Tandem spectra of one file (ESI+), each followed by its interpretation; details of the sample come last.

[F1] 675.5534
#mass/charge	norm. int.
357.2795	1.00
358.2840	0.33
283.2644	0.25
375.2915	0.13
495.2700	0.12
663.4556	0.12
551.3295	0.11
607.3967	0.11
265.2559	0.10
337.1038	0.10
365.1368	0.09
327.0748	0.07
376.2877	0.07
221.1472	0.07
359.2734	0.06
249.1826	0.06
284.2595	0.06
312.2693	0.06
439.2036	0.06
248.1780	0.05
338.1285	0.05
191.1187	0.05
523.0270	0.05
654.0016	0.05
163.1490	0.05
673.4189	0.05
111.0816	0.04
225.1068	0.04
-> Best ion formula, uncertain: C42H75O6+. RT = 6.4 min

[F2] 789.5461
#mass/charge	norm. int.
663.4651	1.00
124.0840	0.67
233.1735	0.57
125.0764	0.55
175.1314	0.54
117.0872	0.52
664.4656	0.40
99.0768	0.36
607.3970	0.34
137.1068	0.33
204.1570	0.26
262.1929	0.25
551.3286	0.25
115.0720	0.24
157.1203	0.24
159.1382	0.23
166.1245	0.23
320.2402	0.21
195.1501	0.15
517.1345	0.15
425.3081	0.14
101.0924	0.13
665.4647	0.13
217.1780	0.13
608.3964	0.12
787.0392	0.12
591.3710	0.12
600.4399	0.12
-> Best ion formula, uncertain: C46H78O8P+. This ion alone may not settle the call. Much of the strong signal is not assigned to this ion. RT = 6.4 min

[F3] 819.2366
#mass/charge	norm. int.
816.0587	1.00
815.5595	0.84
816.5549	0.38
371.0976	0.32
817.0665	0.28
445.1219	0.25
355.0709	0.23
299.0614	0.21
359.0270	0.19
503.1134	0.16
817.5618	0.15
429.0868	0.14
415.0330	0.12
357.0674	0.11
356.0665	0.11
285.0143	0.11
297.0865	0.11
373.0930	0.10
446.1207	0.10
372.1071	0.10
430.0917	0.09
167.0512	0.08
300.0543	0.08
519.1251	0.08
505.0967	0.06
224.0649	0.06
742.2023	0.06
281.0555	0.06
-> Reads as siloxane background ion. A better scan would help confirm this. RT = 6.4 min

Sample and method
Organism or sample type: Homo sapiens
Mass spectrometer: maXis
Study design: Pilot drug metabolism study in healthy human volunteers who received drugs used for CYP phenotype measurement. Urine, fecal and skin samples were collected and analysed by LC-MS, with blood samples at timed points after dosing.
Clinical group: healthy
Material: feces
Data set: DrugMetabolism
MassIVE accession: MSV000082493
